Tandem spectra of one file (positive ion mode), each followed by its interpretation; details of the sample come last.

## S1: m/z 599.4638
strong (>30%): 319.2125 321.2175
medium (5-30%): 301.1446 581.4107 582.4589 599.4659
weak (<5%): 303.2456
C36H64NaO5+; most likely C36H64O5 as [M+Na]+. No structure assigned. This scan alone may not settle the call. Eluted at 10.9 min.

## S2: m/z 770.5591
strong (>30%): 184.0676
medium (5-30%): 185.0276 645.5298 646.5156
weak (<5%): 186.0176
Best ion formula, uncertain: C43H79NO8P+. The selected precursor is its M+2 isotope peak. Eluted at 17.5 min.

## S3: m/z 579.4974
strong (>30%): 561.4888 [C36H65O4+]
medium (5-30%): 171.0532 377.3355 391.3731 543.4370 560.5856
weak (<5%): 185.0575 263.1836 403.3312 407.3613 421.3559
Best ion formula, uncertain: C36H67O5+. Eluted at 9.8 min.

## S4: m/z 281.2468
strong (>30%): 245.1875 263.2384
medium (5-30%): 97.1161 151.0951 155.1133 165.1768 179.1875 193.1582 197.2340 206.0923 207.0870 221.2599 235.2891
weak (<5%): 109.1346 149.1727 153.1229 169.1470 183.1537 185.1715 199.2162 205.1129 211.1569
C18H33O2+; most likely C18H32O2 as [M+H]+. No structure assigned. Eluted at 10.1 min.

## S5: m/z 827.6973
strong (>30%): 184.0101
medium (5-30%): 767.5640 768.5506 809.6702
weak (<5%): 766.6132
Best ion formula, uncertain: C48H96N2O6P+. This scan alone may not settle the call. Eluted at 23.6 min.

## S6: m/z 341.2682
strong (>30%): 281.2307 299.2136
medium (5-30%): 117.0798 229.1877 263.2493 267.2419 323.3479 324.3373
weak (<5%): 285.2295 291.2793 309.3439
Best ion formula, uncertain: C20H37O4+. This scan alone may not settle the call. Much of the strong signal is not assigned to this ion. Eluted at 10.3 min.

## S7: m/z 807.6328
strong (>30%): 624.5690 748.5621 [C42H80NNaO6P+]
medium (5-30%): 146.9819 [C2H5NaO4P+] 625.5727 749.5659
weak (<5%): 807.6349 [C45H89N2NaO6P+ (precursor)]
A weak lead: SM 40:2;O2, C45H89N2O6P, [M+Na]+. Eluted at 22.1 min.

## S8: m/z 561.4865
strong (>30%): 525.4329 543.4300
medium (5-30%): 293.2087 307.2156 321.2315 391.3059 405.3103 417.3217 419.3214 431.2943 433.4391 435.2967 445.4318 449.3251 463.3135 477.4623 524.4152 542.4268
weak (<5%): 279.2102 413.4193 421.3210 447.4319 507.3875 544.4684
The ion is C36H65O4+. This scan alone may not settle the call. Much of the strong signal is not assigned to this ion. Eluted at 12.3 min.

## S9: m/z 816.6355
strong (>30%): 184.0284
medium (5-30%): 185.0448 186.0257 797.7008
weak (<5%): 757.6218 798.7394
Best ion formula, uncertain: C46H89NO8P+. The selected precursor is its M+2 isotope peak. Eluted at 22.2 min.

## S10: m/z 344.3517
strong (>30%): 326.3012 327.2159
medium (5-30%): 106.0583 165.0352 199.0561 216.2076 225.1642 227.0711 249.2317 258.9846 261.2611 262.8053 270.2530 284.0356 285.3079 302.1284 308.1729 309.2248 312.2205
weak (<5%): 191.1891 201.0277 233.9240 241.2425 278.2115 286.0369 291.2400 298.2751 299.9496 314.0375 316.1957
Best ion formula, uncertain: C21H46NO2+. Much of the strong signal is not assigned to this ion. Eluted at 10.5 min.

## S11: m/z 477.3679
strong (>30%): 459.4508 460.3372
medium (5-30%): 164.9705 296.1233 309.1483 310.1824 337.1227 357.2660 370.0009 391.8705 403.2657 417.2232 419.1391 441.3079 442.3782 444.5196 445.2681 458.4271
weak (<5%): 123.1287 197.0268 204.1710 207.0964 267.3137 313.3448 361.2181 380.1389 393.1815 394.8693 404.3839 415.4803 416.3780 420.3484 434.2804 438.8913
Best ion formula, uncertain: C28H49N2O4+. Much of the strong signal is not assigned to this ion. Eluted at 13.5 min.

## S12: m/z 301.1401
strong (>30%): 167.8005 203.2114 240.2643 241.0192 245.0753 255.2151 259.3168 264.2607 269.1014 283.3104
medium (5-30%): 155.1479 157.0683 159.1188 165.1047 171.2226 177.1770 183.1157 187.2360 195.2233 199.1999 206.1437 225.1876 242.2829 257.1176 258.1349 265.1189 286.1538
Best ion formula, uncertain: C16H22NaO4+. Eluted at 15.9 min.

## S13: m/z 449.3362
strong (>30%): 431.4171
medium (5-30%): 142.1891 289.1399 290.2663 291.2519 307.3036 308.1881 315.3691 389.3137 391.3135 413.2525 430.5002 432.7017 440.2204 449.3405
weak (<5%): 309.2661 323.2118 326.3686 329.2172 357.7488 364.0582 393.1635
The ion is C26H45N2O4+. This scan alone may not settle the call. Much of the strong signal is not assigned to this ion. Eluted at 10.5 min.

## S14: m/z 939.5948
strong (>30%): 661.4235 [C43H58NaO4+]
medium (5-30%): 631.4307 [C39H60NaO5+] 662.4637 [C44H63NaO3+•] 896.6259
weak (<5%): 632.5447
[M+Na]+ of C56H84O10; best candidate, uncertain: CC(C)(C)c1cc(CCC(=O)OCC(CO)(COC(=O)CCc2cc(C(C)(C)C)c(O)c(C(C)(C)C)c2)COC(=O)CCc2cc(C(C)(C)C)c(O)c(C(C)(C)C)c2)cc(C(C)(C)C)c1O. Another ion of the same compound would help confirm this. Eluted at 13.1 min.

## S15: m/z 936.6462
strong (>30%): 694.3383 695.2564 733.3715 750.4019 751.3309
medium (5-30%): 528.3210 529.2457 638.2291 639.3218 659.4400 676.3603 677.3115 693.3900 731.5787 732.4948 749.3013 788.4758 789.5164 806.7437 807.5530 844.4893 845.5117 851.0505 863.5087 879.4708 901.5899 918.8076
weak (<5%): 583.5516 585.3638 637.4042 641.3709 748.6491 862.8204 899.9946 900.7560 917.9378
Best ion formula, uncertain: C56H88NO10+. The selected precursor is its M+2 isotope peak. Eluted at 13.2 min.

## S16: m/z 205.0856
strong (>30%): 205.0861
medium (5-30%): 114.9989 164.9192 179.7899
Best ion formula, uncertain: C12H13O3+. Eluted at 10.5 min.

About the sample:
Organism: Homo sapiens
Method: LC-MS positive mode, Orbitrap Velos, CSH column
Material: plasma
Extract: modified Folch chloroform/methanol
Project: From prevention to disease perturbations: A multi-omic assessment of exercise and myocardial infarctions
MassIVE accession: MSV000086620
